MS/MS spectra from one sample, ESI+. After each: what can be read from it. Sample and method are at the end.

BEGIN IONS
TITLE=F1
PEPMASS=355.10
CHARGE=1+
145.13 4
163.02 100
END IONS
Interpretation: [M+H]+ of C16H18O9; probably Chlorogenic Acid, O=C(C=Cc1ccc(O)c(O)c1)OC1CC(O)(C(=O)O)CC(O)C1O or a near isomer. A better scan would help confirm this. (p = 0.81). Elutes at 1064 s. Energy setting: 35.
Structure candidates for C16H18O9 [M+H]+, most likely first: Chlorogenic Acid, O=C(C=Cc1ccc(O)c(O)c1)OC1CC(O)(C(=O)O)CC(O)C1O (0.43); Cryptochlorogenic acid, O=C(C=Cc1ccc(O)c(O)c1)OC1C(O)CC(O)(C(=O)O)CC1O (0.10); 1-Caffeoylquinic acid, O=C(C=Cc1ccc(O)c(O)c1)OC1(C(=O)O)CC(O)C(O)C(O)C1 (0.08); O=C(C=Cc1ccc(O)c(O)c1)OC1CC(O)C(C(=O)O)C(O)C1O (0.03); O=C(C=Cc1ccc(O)c(O)c1)OC(=O)C1(O)CC(O)C(O)C(O)C1 (0.03); not listed (0.33)

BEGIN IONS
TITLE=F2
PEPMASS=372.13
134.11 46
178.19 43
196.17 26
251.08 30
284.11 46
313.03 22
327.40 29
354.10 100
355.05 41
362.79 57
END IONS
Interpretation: Ion formula C16H22NO9+; adduct and structure open. Another ion of the same compound would help confirm this. Elutes at 1078 s. Energy setting: 35.

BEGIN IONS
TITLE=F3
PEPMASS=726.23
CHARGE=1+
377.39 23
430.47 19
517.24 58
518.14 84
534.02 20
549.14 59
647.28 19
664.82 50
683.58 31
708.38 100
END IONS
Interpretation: Ion formula C32H40NO18+; adduct and structure open. Another ion of the same compound would help confirm this. Elutes at 1075 s. Energy setting: 35.

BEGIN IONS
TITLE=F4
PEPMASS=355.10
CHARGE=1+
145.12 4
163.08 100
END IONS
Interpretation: Ion formula C16H19O9+; adduct and structure open. A better scan would help confirm this. Elutes at 1067 s. Energy setting: 35.

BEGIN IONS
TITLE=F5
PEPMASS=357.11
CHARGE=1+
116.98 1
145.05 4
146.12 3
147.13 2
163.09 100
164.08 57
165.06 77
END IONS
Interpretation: Tentative composition C16H19O9+. The selected precursor is its M+2 isotope peak. The spectrum may be mixed. Elutes at 1069 s. Energy setting: 35.

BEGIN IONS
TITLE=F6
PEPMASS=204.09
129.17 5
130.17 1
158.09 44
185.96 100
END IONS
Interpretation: Tentative composition C8H14NO5+. A better scan would help confirm this. Elutes at 1013 s. Energy setting: 35.

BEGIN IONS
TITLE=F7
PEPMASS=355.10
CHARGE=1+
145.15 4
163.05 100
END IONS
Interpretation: Ion formula C16H19O9+; adduct and structure open. A better scan would help confirm this. Elutes at 1056 s. Energy setting: 35.

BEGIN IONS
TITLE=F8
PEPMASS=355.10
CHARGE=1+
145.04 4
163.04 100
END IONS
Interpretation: Ion formula C16H19O9+; adduct and structure open. A better scan would help confirm this. Elutes at 1066 s. Energy setting: 35.

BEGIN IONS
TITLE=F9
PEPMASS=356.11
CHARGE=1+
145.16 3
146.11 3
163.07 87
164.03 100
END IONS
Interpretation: Ion formula C16H19O9+; adduct and structure open. The selected precursor is its M+1 isotope peak. Elutes at 1069 s. Energy setting: 35.

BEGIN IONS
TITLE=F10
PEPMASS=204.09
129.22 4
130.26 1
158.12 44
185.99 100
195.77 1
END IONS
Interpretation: Tentative composition C8H14NO5+. A better scan would help confirm this. Elutes at 1014 s. Energy setting: 35.

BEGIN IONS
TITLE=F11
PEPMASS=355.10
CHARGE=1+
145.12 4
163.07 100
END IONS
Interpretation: Ion formula C16H19O9+; adduct and structure open. A better scan would help confirm this. Elutes at 1069 s. Energy setting: 35.

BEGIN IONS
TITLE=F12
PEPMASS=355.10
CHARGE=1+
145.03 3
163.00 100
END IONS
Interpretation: Ion formula C16H19O9+; adduct and structure open. A better scan would help confirm this. Elutes at 1061 s. Energy setting: 35.

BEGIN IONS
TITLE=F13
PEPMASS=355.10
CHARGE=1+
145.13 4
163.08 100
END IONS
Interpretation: [M+H]+ of C16H18O9; probably Chlorogenic Acid, O=C(C=Cc1ccc(O)c(O)c1)OC1CC(O)(C(=O)O)CC(O)C1O or a near isomer. A better scan would help confirm this. (p = 0.81). Elutes at 1071 s. Energy setting: 35.
Structure candidates for C16H18O9 [M+H]+, most likely first: Chlorogenic Acid, O=C(C=Cc1ccc(O)c(O)c1)OC1CC(O)(C(=O)O)CC(O)C1O (0.43); Cryptochlorogenic acid, O=C(C=Cc1ccc(O)c(O)c1)OC1C(O)CC(O)(C(=O)O)CC1O (0.10); 1-Caffeoylquinic acid, O=C(C=Cc1ccc(O)c(O)c1)OC1(C(=O)O)CC(O)C(O)C(O)C1 (0.08); O=C(C=Cc1ccc(O)c(O)c1)OC1CC(O)C(C(=O)O)C(O)C1O (0.03); O=C(C=Cc1ccc(O)c(O)c1)OC(=O)C1(O)CC(O)C(O)C(O)C1 (0.03); not listed (0.33)

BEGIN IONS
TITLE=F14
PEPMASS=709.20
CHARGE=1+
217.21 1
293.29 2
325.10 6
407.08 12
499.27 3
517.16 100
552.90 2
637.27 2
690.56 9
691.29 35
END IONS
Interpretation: Tentative composition C32H37O18+. Another ion of the same compound would help confirm this. Elutes at 1070 s. Energy setting: 35.

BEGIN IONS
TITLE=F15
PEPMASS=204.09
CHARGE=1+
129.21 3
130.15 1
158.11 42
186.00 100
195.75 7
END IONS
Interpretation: Tentative composition C8H14NO5+. A better scan would help confirm this. Elutes at 1016 s. Energy setting: 35.

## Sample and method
The study covers: Solanum lycopersicum, Solanum peruvianum, Solanum pennellii, Solanum galapagense
Mass spectrometer: LTQ-FT (Thermo Fisher Scientific)
This injection: cultivar: LA0716; tissue: fruit; organism: Solanum pennellii
Data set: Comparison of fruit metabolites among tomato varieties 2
